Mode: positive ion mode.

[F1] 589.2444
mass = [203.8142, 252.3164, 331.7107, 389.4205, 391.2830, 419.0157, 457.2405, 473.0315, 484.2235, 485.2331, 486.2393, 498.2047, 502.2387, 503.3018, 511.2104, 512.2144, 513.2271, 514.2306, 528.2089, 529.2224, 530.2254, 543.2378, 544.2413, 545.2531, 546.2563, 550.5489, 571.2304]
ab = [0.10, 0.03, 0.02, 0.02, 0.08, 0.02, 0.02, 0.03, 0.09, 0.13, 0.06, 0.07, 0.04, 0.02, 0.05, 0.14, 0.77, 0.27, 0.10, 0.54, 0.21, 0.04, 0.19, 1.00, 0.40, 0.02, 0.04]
assignment = ["", "", "", "", "", "", "", "", "C29H30N3O4+", "", "", "", "", "", "", "", "C33H29N4O2+ loss of C2H4O3", "", "", "C33H29N4O3+ loss of C2H4O2", "", "C34H31N4O3+ loss of CH2O2", "", "C34H33N4O3+ loss of CO2", "", "", ""]
Result: Ion formula probably C35H33N4O5+. Confidence 0.58. Eluted at 27.2 min.
Possible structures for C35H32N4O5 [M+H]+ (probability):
C=Cc1c(C)c2[nH]c1=CC1=NC(=CC3=C(C)C4=C(O)C(C(=O)OC)C(=C5N=C(C=2)C(C)=C5C=CC(=O)O)C4=N3)C(CC)=C1C 0.12
other 0.88

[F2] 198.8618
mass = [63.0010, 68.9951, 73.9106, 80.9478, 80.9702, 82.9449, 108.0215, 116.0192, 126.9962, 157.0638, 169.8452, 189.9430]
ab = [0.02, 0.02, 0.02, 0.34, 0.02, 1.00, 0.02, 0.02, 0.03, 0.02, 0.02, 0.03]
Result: Reads as inorganic or metal-containing ion. Confidence 0.65. Eluted at 1.2 min.

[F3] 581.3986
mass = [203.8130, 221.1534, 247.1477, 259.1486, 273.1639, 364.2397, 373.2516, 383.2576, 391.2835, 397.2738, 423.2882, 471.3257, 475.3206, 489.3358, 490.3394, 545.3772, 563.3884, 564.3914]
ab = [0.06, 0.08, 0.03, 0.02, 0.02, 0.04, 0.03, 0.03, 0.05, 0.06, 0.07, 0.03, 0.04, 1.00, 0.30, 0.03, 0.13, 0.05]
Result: Mass differences fit H2O to 563.3884. Formula candidates: C32H57N2O5S+, score 0.16. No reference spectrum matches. Eluted at 23.9 min.

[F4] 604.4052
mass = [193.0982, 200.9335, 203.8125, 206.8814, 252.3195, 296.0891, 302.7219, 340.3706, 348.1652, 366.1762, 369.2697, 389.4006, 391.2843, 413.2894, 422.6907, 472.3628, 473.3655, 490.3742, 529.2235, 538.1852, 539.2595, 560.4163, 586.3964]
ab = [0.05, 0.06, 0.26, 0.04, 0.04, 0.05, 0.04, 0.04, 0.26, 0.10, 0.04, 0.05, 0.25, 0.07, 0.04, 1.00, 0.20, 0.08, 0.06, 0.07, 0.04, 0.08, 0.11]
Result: Mass differences fit C5H8O4 to 472.3628. Formula candidates: C31H58NO10+, score 0.72. The first would be C31H57NO10 as [M+H]+. Under C31H58NO10+: main product ions: 586.3964 C31H56NO9+, 560.4163 C30H58NO8+, 490.3742 C26H52NO7+, 472.3628 C26H50NO6+, 413.2894 C23H41O6+, 366.1762 C15H28NO9+, 348.1652 C15H26NO8+. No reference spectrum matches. Eluted at 25.1 min.

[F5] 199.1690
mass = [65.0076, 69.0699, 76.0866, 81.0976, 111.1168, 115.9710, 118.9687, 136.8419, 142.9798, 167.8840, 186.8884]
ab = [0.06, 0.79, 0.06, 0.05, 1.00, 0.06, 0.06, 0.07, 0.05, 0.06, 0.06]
assignment = ["", "C5H9+", "", "", "C8H15+ loss of C4H8O2", "", "", "", "", "", ""]
Result: The ion is C12H23O2+. A better scan would help confirm this. Confidence 0.98. Eluted at 18.8 min.
Possible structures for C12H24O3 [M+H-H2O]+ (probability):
CC(C)C(=O)OCC(C)(C)C(O)C(C)C 0.15
other 0.85

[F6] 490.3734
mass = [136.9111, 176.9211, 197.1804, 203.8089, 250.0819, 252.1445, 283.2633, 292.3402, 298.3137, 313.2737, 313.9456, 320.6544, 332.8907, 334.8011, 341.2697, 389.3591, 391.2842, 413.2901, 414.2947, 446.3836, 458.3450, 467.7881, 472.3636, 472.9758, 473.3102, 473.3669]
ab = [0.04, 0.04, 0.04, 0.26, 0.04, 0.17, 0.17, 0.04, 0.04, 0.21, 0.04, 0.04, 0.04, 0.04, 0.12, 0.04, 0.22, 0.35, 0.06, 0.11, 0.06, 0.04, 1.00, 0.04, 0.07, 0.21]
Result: Mass differences fit H2O to 472.3636, CO2 to 446.3836. Formula candidates: C26H52NO7+, score 0.94. The first would be C26H51NO7 as [M+H]+. Under C26H52NO7+: main product ions: 472.3636 C26H50NO6+, 446.3836 C25H52NO5+, 413.2901 C23H41O6+, 391.2842 C24H39O4+, 313.2737 C19H37O3+, 283.2633 C18H35O2+, 252.1445 C10H22NO6+. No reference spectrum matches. Eluted at 24.4 min.

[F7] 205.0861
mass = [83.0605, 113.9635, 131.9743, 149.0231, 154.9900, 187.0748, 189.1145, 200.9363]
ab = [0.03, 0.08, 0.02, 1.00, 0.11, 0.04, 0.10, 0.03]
assignment = ["", "", "", "C8H5O3+ loss of C4H8", "", "", "", ""]
Result: Tentatively Monobutyl phthalate, CCCCOC(=O)c1ccccc1C(=O)O or a related isomer (C12H14O4, [M+H-H2O]+). Confidence 0.65. Eluted at 24.7 min.
Possible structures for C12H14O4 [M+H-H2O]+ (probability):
Monobutyl phthalate, CCCCOC(=O)c1ccccc1C(=O)O 0.34
other 0.66

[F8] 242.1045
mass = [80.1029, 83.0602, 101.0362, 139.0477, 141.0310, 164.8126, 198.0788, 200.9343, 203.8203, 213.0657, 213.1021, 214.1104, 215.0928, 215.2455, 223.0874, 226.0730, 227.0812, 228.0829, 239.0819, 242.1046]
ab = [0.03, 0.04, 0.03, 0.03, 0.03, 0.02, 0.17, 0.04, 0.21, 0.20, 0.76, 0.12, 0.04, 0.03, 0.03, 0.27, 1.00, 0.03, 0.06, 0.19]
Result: Ion formula probably C12H12N5O+. Eluted at 11.4 min.

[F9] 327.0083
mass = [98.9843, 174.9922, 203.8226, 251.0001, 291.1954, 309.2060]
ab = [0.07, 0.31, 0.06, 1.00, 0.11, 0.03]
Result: Ion C9H19Cl3O4P+, likely [M+H]+ of C9H18Cl3O4P; structure open. Class: Organic phosphoric acids and derivatives. Confidence 0.73. Eluted at 11.2 min.
Possible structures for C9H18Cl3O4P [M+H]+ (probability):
Tris(1-chloro-2-propyl)phosphate, CC(CCl)OP(=O)(OC(C)CCl)OC(C)CCl 0.30
bis(1-chloropropan-2-yl) 2-chloropropyl phosphate, CC(Cl)COP(=O)(OC(C)CCl)OC(C)CCl 0.03
other 0.67

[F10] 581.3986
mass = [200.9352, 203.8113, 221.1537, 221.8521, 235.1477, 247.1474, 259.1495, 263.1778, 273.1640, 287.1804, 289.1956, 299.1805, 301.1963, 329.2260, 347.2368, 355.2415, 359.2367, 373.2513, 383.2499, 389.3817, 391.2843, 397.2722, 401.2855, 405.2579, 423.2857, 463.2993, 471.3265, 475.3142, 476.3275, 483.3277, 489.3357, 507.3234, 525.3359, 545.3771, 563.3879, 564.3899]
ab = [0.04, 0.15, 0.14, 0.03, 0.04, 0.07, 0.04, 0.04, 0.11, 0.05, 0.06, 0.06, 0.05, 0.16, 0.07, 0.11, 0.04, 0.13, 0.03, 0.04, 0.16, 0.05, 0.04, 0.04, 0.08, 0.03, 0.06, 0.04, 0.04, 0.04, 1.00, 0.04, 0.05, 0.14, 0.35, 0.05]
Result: Mass differences fit H2O to 563.3879, 2 H2O to 545.3771. No confident formula. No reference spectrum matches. Eluted at 25.3 min.

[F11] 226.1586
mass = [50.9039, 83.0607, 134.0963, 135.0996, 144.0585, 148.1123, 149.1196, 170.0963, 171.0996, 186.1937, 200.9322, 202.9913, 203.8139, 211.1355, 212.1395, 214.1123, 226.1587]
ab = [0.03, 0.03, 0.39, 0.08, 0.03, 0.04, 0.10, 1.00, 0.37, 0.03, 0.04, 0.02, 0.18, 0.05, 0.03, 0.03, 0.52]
assignment = ["", "", "C9H12N+ loss of C7H8", "", "", "C10H14N+ loss of C6H6", "", "C12H12N+ loss of C4H8", "", "", "", "", "", "", "", "", "precursor"]
Result: The ion is C16H20N+. A better scan would help confirm this. Confidence 0.93. Eluted at 26.4 min.

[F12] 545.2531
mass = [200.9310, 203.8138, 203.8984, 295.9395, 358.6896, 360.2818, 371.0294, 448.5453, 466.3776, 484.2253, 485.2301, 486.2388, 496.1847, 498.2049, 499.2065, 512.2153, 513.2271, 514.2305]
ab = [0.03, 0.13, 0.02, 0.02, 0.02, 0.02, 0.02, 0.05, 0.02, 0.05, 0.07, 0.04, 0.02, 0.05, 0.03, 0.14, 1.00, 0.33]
assignment = ["", "", "", "", "", "", "", "", "", "", "", "", "", "", "", "", "C33H29N4O2+ loss of CH4O", ""]
Result: Ion formula probably C34H33N4O3+. Confidence 0.61. Eluted at 27.2 min.

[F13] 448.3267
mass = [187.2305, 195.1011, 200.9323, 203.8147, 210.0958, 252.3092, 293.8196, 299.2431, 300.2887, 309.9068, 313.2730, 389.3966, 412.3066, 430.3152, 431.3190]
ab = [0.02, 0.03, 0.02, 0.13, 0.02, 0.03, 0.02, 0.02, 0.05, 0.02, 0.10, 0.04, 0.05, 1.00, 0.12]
assignment = ["", "", "", "", "", "", "", "", "", "", "C19H37O3+", "", "C23H42NO5+ loss of 2 H2O", "C23H44NO6+ loss of H2O", ""]
Result: Ion formula probably C23H46NO7+. A better scan would help confirm this. Confidence 0.71. Eluted at 24.0 min.

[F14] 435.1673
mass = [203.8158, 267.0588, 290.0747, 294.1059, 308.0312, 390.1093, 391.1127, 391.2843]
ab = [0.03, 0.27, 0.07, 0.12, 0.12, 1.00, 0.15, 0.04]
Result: Mass differences fit C2H7N to 390.1093. Formula candidates: C18H28N4NaO5S+, score 0.08. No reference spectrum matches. Eluted at 13.5 min.

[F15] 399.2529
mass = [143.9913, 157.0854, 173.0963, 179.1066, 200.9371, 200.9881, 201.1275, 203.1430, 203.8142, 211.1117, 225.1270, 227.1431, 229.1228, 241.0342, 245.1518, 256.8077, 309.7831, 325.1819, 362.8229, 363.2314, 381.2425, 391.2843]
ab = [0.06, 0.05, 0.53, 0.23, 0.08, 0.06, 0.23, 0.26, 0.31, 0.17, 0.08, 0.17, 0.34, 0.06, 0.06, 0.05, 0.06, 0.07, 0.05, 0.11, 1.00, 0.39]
assignment = ["", "C8H13O3+", "C12H13O+", "C11H15O2+", "", "", "C14H17O+", "C14H19O+", "", "C15H15O+", "C16H17O+", "C16H19O+", "C15H17O2+", "", "", "", "", "", "", "C25H31O2+ loss of 2 H2O", "C25H33O3+ loss of H2O", ""]
Result: Ion C25H35O4+, likely [M+H]+ of C25H34O4; structure open. Class: Prenol lipids. Confidence 0.88. Eluted at 20.2 min.
Possible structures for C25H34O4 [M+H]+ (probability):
CC(C=O)=CC=CC=C(C)C=CC=C(C)C(O)=CC(=O)C1(C)CC(O)CC1(C)C 0.18
Apo-12a(2)-fucoxanthinal, CC(C=O)=CC=CC=C(C)C=CC=C(C)C(=O)CC12OC1(C)CC(O)CC2(C)C 0.14
other 0.68

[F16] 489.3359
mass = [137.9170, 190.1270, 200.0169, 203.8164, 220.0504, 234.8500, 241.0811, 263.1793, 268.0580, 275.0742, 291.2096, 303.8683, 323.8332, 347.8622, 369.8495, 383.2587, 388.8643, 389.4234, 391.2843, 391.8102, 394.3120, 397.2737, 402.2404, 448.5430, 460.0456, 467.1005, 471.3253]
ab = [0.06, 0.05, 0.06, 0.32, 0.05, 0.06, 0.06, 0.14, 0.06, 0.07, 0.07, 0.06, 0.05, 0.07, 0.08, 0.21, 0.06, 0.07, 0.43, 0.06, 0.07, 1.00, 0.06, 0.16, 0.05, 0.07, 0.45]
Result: Mass differences fit H2O to 471.3253. Formula candidates: C25H49N2O5S+, score 0.66. The first would be C25H48N2O5S as [M+H]+. Under C25H49N2O5S+: fragments: 471.3253 C25H47N2O4S+, 397.2737 C18H41N2O5S+, 391.2843 C24H39O4+, 291.2096 C14H31N2O2S+, 190.1270 C9H20NOS+. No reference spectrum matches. Eluted at 23.9 min.

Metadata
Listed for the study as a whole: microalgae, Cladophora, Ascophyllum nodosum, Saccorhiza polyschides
Instrument: LTQ Orbitrap
Run details: strain: CCAP 944-6; material: microalgal culture extract; extract: ethyl acetate
Project: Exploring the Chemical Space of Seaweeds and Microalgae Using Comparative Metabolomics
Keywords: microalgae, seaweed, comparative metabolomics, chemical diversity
